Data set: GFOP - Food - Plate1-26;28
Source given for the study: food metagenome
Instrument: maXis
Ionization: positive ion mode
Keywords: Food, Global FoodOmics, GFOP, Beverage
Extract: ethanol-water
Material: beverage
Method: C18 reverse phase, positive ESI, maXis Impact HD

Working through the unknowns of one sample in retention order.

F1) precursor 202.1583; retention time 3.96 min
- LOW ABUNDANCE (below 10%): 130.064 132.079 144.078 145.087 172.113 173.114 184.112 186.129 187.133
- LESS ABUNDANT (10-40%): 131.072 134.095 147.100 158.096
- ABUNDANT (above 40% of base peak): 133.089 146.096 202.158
Ion C14H20N+, likely [M+H]+ of C14H19N; structure open.
Assigned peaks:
202.158 C14H20N+ (precursor)
158.096 C11H12N+ (loss of C3H8)
146.096 C10H12N+ (loss of C4H8)
131.072 C9H9N+•
130.064 C9H8N+ (loss of C5H12)

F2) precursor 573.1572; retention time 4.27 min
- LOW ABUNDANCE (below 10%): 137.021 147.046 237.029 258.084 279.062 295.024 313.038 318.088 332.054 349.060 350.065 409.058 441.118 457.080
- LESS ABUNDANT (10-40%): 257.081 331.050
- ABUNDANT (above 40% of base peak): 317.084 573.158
Composition C26H30NaO13+; not identified further. This scan alone may not settle the call.
Assigned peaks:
573.158 C26H30NaO13+ (precursor)
441.118 C23H21O9+
331.050 C9H15O13+
279.062 C15H12NaO4+
257.081 C15H13O4+
137.021 C5H6NaO3+

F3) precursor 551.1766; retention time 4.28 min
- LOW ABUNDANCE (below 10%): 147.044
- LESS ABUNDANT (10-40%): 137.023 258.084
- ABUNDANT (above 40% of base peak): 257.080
[M+H]+ of C26H30O13; probably Isoliquiritin apioside, O=C(C=Cc1ccc(OC2OC(CO)C(O)C(O)C2OC2OCC(O)(CO)C2O)cc1)c1ccc(O)cc1O or a near isomer. Likely class: Flavonoids.
Assigned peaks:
257.080 C15H13O4+
147.044 C9H7O2+
137.023 C7H5O3+
Ranked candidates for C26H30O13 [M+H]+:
Neoliquiritin 2''-apioside, O=C1CC(c2ccc(O)cc2)Oc2cc(OC3OC(CO)C(O)C(O)C3OC3OCC(O)(CO)C3O)ccc21, p=0.26
Liquiritin apioside, O=C1CC(c2ccc(OC3OC(CO)C(O)C(O)C3OC3OCC(O)(CO)C3O)cc2)Oc2cc(O)ccc21, p=0.16
Isoliquiritin apioside, O=C(C=Cc1ccc(OC2OC(CO)C(O)C(O)C2OC2OCC(O)(CO)C2O)cc1)c1ccc(O)cc1O, p=0.09
Liguiritigenin-7-O-apiosyl-4'-O-glucoside, O=C1CC(c2ccc(OC3OC(CO)C(O)C(O)C3O)cc2)Oc2cc(OC3OCC(O)(CO)C3O)ccc21, p=0.05
not listed, p=0.44

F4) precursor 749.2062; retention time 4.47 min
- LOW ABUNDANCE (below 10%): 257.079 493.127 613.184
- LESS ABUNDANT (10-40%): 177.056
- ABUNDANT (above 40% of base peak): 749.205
Tentative composition C36H38NaO16+. Likely class: Flavonoids.
Assigned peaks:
749.205 C36H38NaO16+ (precursor)
613.184 C29H34NaO13+
493.127 C28H22NaO7+

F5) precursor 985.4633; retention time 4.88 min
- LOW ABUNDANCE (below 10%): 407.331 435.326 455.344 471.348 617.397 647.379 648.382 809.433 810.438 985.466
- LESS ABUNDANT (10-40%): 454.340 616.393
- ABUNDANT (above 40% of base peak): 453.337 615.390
Tentatively CC1(C(=O)OC2OC(CO)C(O)C(O)C2O)CCC2(C)CCC3(C)C(=CC(=O)C4C5(C)CCC(OC6OC(C(=O)O)C(O)C(O)C6OC6OC(C(=O)O)C(O)C(O)C6O)C(C)(C)C5CCC43C)C2C1 or a related isomer (C48H72O21, [M+H]+).
Assigned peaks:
985.466 C48H73O21+ (precursor)
647.379 C36H55O10+
471.348 C30H47O4+
453.337 C30H45O3+
Ranked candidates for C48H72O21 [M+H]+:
CC1(C(=O)OC2OC(CO)C(O)C(O)C2O)CCC2(C)CCC3(C)C(=CC(=O)C4C5(C)CCC(OC6OC(C(=O)O)C(O)C(O)C6OC6OC(C(=O)O)C(O)C(O)C6O)C(C)(C)C5CCC43C)C2C1, p=0.62
CC1(C(=O)O)CCC2(C)CCC3(C)C(=CC(=O)C4C5(C)CCC(OC6OC(C(=O)O)C(O)C(O)C6OC6OC(C(=O)O)C(O)C(O)C6OC6OC(CO)C(O)C(O)C6O)C(C)(C)C5CCC43C)C2C1, p=0.06
CC12CCC(C)(C(=O)O)C(C3OC(CO)C(O)C(O)C3O)C1C1=CC(=O)C3C4(C)CCC(OC5OC(C(=O)O)C(O)C(O)C5OC5OC(C(=O)O)C(O)C(O)C5O)C(C)(C)C4CCC3(C)C1(C)CC2, p=0.04
CC1(C(=O)O)CCC2(C)CCC3(C)C(=CC(=O)C4C5(C)CCC(OC6OC(C(=O)O)C(O)C(O)C6OC6OC(C(=O)O)C(OC7OC(CO)C(O)C(O)C7O)C(O)C6O)C(C)(C)C5CCC43C)C2C1, p=0.03
not listed, p=0.25

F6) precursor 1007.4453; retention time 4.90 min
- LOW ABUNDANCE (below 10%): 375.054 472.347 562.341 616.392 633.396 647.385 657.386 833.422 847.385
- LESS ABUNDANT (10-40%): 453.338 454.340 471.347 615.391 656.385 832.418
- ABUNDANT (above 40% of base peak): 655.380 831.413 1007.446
Ion C48H72NaO21+, likely [M+Na]+ of C48H72O21; structure open. Likely class: Prenol lipids.
Assigned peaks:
1007.446 C48H72NaO21+ (precursor)
647.385 C29H59O15+
471.347 C30H47O4+
453.338 C30H45O3+
Ranked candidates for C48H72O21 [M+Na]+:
CC1(C(=O)OC2OC(CO)C(O)C(O)C2O)CCC2(C)CCC3(C)C(=CC(=O)C4C5(C)CCC(OC6OC(C(=O)O)C(O)C(O)C6OC6OC(C(=O)O)C(O)C(O)C6O)C(C)(C)C5CCC43C)C2C1, p=0.40
not listed, p=0.60

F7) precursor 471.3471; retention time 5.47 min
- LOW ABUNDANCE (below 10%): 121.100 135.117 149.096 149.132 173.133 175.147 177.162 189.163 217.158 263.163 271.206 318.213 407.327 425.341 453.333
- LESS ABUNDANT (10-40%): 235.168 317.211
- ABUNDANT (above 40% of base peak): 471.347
Likely enoxolone, CC1(C(=O)O)CCC2(C)CCC3(C)C(=CC(=O)C4C5(C)CCC(O)C(C)(C)C5CCC43C)C2C1 (C30H46O4, [M+H]+).
Assigned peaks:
471.347 C30H47O4+ (precursor)
453.333 C30H45O3+ (loss of H2O)
425.341 C29H45O2+ (loss of CH2O2)
317.211 C20H29O3+
271.206 C19H27O+
263.163 C16H23O3+
235.168 C15H23O2+
217.158 C15H21O+
189.163 C14H21+
175.147 C13H19+
149.132 C11H17+
149.096 C10H13O+
135.117 C10H15+
121.100 C9H13+
Ranked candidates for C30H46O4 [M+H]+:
enoxolone, CC1(C(=O)O)CCC2(C)CCC3(C)C(=CC(=O)C4C5(C)CCC(O)C(C)(C)C5CCC43C)C2C1, p=0.84
not listed, p=0.16

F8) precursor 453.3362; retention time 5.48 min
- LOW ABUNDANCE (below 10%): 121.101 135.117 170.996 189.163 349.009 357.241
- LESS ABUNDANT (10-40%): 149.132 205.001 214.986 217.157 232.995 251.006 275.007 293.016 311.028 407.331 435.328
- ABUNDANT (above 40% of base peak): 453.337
Ion C30H45O3+, likely [M+H]+ of C30H44O3; structure open.
